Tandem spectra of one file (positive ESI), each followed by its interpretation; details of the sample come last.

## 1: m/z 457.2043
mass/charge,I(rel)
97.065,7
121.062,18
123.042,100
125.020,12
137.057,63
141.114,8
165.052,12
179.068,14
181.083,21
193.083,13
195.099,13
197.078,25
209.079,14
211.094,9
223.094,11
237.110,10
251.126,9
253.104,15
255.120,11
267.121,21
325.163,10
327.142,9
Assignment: C20H34NaO10+; most likely C20H34O10 as [M+Na]+. No structure assigned. Eluted at 10.8 min.

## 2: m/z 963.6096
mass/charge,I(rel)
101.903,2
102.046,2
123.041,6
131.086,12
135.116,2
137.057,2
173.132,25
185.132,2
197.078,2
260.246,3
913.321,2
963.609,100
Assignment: By mass alone: 173.132 C13H17+, 131.086 C10H11+. Eluted at 10.9 min.

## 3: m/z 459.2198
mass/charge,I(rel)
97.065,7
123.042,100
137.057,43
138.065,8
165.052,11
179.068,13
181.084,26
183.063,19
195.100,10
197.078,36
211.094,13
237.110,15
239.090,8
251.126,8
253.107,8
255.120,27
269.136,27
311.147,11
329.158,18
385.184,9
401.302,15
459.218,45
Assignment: Reads as magnesium adduct ion (MgC16H38N3O8Cl+). Eluted at 10.9 min.

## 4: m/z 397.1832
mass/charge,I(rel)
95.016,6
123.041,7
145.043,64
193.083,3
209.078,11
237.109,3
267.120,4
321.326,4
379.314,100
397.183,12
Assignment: Tentative composition C18H30NaO8+. The call may need more than this one scan. Much of the strong signal is not assigned to this ion. Eluted at 10.9 min.

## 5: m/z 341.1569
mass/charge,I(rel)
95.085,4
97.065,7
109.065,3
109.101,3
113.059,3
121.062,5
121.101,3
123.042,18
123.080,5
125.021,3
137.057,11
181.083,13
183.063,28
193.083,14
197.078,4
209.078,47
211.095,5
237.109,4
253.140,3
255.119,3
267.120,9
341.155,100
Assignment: C15H26NaO7+; most likely C15H26O7 as [M+Na]+. No structure assigned. This scan alone may not settle the call. Eluted at 10.9 min.

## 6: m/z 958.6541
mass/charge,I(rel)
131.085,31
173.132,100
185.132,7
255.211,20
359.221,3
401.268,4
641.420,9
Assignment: Tentative composition C62H88NO7+. Eluted at 11.0 min.
Candidates for C62H84O7 [M+NH4]+, with the chance of each: 0.13 CC(C)c1ccc2c(c1)CCC1C(C)(C(=O)OCC(CO)(COC(=O)C3(C)CCCC4(C)c5ccccc5CCC34)COC(=O)C3(C)CCCC4(C)c5ccc(C(C)C)cc5CCC34)CCCC21C (in silico) | 0.87 something else

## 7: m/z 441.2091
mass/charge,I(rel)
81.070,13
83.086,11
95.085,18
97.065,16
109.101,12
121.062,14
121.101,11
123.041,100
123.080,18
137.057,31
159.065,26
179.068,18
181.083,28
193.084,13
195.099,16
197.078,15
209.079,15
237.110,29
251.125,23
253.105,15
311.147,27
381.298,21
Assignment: C20H34NaO9+; most likely C20H34O9 as [M+Na]+. No structure assigned. Eluted at 11.0 min.

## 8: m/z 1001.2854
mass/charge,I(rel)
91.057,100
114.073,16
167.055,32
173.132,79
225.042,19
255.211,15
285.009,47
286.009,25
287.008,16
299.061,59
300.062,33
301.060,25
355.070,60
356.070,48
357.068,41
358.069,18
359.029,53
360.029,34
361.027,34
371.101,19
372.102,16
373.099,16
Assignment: By mass alone: 173.132 C13H17+. Eluted at 11.1 min.

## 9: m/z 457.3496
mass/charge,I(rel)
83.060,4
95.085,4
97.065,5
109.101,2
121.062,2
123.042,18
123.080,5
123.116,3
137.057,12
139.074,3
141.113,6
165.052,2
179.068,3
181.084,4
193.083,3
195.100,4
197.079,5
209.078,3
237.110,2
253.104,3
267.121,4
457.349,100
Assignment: By mass alone: 141.113 C6H13N4+, 123.116 C9H15+, 123.080 C8H11O+, 109.101 C8H13+, 97.065 C6H9O+, 95.085 C7H11+, 83.060 C4H7N2+. Eluted at 11.1 min.

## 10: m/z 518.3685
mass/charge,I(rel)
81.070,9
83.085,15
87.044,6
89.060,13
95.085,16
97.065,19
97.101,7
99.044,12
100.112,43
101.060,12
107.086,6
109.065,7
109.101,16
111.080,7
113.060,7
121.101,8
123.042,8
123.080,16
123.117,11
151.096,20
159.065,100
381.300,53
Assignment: Tentative composition C27H52NO8+. Eluted at 11.2 min.

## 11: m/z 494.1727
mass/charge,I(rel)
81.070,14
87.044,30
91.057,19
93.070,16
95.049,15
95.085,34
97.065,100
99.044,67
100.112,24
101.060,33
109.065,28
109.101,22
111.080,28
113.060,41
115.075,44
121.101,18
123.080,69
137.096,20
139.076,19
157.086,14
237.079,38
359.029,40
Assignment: Reads as siloxane background ion. This scan alone may not settle the call. Eluted at 11.2 min.

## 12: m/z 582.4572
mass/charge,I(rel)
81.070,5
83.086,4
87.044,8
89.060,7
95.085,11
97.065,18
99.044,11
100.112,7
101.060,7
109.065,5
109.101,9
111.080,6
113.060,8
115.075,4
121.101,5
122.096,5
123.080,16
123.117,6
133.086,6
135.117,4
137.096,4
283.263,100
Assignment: Tentative composition C30H64NO9+. Another ion of the same compound would help confirm this. Eluted at 11.3 min.

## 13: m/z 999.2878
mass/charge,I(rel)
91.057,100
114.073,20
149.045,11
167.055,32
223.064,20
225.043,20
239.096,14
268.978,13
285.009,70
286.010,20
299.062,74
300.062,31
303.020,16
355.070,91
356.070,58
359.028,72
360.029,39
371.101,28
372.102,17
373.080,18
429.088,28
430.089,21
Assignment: Reads as siloxane background ion. Eluted at 11.4 min.

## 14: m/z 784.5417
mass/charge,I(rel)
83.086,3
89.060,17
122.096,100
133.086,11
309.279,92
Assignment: By mass alone: 133.086 C6H13O3+, 122.096 C8H12N+, 89.060 C4H9O2+. Eluted at 11.5 min.

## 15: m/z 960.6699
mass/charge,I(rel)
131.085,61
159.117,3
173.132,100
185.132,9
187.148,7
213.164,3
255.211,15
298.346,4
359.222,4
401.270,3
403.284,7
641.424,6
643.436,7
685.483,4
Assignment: By mass alone: 173.132 C13H17+, 131.085 C10H11+. Eluted at 11.5 min.

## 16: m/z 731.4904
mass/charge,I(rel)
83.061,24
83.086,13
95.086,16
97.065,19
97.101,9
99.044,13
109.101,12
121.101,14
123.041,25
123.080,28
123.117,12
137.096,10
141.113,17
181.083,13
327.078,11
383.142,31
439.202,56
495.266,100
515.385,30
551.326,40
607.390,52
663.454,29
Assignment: By mass alone: 141.113 C6H13N4+, 123.080 C8H11O+, 121.101 C9H13+, 99.044 C5H7O2+, 97.065 C6H9O+, 95.086 C7H11+, 83.086 C6H11+, 83.061 C4H7N2+. Eluted at 11.6 min.

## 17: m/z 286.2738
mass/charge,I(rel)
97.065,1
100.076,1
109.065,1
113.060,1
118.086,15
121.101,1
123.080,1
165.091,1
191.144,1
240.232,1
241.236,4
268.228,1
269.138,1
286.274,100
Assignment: C17H36NO2+; most likely C17H35NO2 as [M+H]+. No structure assigned. Eluted at 11.8 min.

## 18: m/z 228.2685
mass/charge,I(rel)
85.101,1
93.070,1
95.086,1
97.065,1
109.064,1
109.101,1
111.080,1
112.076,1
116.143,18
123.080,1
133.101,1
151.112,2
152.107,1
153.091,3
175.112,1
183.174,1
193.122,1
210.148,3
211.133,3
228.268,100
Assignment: Tentative composition C15H34N+. Eluted at 12.0 min.

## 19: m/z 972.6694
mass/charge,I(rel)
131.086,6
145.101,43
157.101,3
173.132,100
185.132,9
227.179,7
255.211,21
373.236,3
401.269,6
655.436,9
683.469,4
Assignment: By mass alone: 173.132 C13H17+, 145.101 C11H13+, 131.086 C10H11+. Eluted at 12.3 min.

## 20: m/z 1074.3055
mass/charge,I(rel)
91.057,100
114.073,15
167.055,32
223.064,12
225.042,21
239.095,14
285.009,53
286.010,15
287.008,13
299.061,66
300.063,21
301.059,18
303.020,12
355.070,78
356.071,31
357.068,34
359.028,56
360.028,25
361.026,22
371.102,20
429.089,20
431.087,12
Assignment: Reads as siloxane background ion. Eluted at 12.4 min.

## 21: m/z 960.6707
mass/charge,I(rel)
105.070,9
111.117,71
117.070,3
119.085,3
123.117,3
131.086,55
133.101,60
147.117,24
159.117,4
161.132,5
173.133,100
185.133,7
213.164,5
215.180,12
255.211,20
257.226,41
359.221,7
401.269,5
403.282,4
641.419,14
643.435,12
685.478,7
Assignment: C62H90NO7+; most likely C62H86O7 as [M+NH4]+. No structure assigned. Eluted at 12.6 min.

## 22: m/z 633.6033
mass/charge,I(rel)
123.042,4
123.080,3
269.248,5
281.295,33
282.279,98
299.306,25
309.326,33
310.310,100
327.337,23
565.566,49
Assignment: Ranked ion formulas (unconfirmed): C39H77N4O2+ 0.16. Eluted at 12.8 min.

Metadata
Source given for the study: environmental samples
Mass spectrometer: Q Exactive
Run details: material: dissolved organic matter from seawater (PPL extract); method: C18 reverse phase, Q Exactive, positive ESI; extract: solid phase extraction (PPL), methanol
Project: Lab ETNP 2017 and 2018
